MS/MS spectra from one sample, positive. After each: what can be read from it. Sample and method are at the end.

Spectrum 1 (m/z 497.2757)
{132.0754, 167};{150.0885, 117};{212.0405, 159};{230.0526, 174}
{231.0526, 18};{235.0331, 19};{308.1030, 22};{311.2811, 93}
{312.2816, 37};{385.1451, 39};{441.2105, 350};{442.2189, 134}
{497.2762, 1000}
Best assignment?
Best ion formula, uncertain: C26H34N8NaO+. A better scan would help confirm this. Retention 342 s.

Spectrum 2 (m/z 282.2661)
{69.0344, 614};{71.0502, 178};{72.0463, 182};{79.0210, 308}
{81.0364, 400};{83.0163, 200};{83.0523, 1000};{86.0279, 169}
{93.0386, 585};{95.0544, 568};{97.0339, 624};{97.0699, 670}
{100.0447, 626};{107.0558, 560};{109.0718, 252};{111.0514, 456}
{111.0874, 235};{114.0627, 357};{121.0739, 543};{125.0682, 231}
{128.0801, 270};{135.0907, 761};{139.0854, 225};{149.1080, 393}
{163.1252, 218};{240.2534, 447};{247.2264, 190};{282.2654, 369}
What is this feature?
Unassigned. Retention 357 s.

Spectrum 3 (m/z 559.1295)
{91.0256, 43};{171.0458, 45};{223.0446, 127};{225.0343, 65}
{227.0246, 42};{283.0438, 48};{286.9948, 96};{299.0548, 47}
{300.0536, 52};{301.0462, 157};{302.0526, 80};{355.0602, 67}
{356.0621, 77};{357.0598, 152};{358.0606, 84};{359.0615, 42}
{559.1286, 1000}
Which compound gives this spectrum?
Best ion formula, uncertain: C26H25ClN6NaO3S+. A better scan would help confirm this. Retention 373 s.
Ranked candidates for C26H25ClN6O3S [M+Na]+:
- N#CCCN(C1CCCC1)S(=O)(=O)c1ccc(Nc2ncc3c(n2)-c2ccc(Cl)cc2NC(=O)C3)cc1 (8%)
- [C-]#[N+]CCN(C1CCCC1)S(=O)(=O)c1ccc(Nc2ncc3c(n2)-c2ccc(Cl)cc2NC(=O)C3)cc1 (3%)
- none of these (89%)
Peak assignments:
- 356.0621 C18H15ClN3OS+
- 358.0606 C20H14ClNNaO2+
- 559.1286 C26H25ClN6NaO3S+ (precursor)

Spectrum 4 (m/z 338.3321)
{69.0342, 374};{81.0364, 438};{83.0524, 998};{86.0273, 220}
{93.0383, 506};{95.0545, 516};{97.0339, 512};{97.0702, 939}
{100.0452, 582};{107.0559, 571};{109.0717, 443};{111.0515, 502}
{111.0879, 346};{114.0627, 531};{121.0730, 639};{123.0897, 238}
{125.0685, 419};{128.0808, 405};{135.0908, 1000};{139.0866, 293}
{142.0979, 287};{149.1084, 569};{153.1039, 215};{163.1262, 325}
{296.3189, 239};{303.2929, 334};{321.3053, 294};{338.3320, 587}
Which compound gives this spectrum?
Neutral losses: NH3 to 321.3053. Retention 406 s.

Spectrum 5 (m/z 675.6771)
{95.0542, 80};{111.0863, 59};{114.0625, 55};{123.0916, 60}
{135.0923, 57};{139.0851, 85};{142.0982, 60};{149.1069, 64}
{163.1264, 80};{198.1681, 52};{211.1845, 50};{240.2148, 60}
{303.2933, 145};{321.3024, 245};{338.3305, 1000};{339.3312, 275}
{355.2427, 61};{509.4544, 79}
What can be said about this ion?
Low-mass fragments fit 149.1069 C9H13N2+, 123.0916 C7H11N2+. Retention 408 s.

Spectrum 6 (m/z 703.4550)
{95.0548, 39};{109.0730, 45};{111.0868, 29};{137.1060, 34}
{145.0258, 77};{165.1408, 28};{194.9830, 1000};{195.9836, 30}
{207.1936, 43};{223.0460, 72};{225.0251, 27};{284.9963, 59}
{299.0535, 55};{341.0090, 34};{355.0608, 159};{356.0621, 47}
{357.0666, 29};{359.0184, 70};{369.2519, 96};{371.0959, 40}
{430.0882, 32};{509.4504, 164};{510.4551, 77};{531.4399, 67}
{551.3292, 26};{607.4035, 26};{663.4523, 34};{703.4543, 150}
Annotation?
Best ion formula, uncertain: C35H69NaO10P+. This ion alone may not settle the call. Retention 424 s.

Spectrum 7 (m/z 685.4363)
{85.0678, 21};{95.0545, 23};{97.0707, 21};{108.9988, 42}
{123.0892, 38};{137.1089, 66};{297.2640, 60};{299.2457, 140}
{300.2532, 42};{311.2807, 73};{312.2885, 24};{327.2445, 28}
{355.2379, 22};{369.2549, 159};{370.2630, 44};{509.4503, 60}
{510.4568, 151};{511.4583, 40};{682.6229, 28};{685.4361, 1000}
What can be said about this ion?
Best ion formula, uncertain: C37H67O7P2+. A better scan would help confirm this. Retention 425 s.

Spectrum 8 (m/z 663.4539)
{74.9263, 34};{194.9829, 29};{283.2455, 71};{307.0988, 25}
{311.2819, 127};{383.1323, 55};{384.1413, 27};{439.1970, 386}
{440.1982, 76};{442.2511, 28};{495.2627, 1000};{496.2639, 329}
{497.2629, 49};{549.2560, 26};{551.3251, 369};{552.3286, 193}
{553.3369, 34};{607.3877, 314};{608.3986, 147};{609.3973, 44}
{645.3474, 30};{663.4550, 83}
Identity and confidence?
Composition C42H64O4P+; not identified further. A better scan would help confirm this. Retention 444 s.

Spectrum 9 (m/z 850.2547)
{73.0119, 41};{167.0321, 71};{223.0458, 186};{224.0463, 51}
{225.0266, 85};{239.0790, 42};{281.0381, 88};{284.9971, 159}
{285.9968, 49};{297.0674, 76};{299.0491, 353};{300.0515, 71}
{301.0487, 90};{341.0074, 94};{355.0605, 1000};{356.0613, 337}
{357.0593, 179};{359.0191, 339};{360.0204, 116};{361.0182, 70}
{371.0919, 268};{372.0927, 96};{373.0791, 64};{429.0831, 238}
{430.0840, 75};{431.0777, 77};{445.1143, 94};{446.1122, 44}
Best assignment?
Best ion formula, uncertain: C42H44NO18+. This ion alone may not settle the call. Retention 459 s.
Peak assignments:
- 223.0458 C7H11O8+
- 284.9971 C6H7NO12+•
- 357.0593 C18H13O8+
- 361.0182 C16H9O10+
- 371.0919 C23H15O5+
- 429.0831 C21H17O10+
- 445.1143 C22H21O10+

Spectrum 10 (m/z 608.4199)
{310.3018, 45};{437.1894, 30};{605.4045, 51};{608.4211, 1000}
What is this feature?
Best ion formula, uncertain: C31H64NO6P2+. A better scan would help confirm this. Retention 473 s.

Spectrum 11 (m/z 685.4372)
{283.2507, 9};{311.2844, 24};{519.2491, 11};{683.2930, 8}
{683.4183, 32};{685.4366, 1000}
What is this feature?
Best ion formula, uncertain: C42H63NaO4P+. Retention 494 s.

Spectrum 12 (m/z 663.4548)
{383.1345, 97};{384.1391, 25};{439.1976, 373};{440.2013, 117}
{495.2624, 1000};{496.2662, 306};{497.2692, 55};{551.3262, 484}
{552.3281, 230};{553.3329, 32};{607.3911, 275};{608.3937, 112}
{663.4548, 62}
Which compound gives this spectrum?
Composition C42H64O4P+; not identified further. A better scan would help confirm this. Retention 503 s.

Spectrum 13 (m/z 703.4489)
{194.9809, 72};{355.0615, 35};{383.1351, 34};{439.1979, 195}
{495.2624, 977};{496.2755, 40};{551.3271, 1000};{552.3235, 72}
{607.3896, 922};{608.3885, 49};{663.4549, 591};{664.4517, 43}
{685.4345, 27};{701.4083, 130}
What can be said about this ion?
Best ion formula, uncertain: C42H65NaO5P+. Retention 505 s.
Peak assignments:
- 194.9809 C6H5NaO4P+
- 495.2624 C28H41NaO4P+
- 663.4549 C42H64O4P+ loss of HNaO

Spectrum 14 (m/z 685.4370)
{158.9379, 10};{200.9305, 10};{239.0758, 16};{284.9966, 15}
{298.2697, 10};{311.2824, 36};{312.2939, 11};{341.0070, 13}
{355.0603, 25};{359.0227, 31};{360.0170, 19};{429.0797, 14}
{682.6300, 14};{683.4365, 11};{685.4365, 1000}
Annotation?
Composition C42H63NaO4P+; not identified further. This ion alone may not settle the call. Retention 531 s.

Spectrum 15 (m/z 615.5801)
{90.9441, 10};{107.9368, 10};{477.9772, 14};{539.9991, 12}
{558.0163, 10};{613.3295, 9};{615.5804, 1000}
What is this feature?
Likely inorganic or metal-containing ion. A better scan would help confirm this. Retention 540 s.

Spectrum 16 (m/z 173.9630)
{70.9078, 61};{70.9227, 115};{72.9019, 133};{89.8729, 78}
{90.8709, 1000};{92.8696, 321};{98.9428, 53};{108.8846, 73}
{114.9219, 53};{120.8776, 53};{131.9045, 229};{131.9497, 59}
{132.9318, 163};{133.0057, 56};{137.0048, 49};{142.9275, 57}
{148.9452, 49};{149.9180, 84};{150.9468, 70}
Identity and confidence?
Likely inorganic or metal-containing ion. Retention 567 s.

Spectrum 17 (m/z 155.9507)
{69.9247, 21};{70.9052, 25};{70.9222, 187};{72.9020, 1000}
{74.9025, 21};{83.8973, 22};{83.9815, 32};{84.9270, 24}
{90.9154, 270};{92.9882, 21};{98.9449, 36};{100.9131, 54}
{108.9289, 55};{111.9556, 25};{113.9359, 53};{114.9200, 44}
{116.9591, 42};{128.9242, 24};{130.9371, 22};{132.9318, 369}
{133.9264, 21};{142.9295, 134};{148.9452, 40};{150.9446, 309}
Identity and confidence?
Likely inorganic or metal-containing ion. Retention 568 s.

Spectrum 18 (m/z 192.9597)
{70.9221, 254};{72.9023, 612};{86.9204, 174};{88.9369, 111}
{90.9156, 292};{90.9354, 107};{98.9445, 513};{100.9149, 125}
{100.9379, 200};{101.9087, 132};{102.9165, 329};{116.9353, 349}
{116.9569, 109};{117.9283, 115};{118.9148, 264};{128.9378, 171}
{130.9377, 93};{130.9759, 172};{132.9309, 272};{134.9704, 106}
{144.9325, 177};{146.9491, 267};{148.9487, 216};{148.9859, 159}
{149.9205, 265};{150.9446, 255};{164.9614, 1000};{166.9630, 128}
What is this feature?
Likely inorganic or metal-containing ion. Retention 568 s.

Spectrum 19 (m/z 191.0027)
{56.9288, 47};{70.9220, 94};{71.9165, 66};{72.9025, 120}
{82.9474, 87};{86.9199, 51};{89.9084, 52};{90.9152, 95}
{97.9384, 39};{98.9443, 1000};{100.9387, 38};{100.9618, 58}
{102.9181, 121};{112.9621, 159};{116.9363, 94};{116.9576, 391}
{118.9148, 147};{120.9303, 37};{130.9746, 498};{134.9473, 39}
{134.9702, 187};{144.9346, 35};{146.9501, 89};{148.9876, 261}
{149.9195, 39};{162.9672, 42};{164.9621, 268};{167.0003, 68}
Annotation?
Likely inorganic or metal-containing ion. Retention 573 s.

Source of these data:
Organism or sample type: Micrococcus sp.
Acquired on: impact HD
Study design: Bacterial and fungal isolates from healthy human skin were grown in TSB and their culture extracts profiled by LC-MS/MS. The dataset is a metabolomic resource of individual isolates, with internal QC runs and no designed comparison groups.
Setting: human skin isolate
Material: culture extract of skin isolate
Extract: SPE HLB, 100% MeOH elution
Medium: TSB
Project: Human Skin Microbiome Isolates
Repository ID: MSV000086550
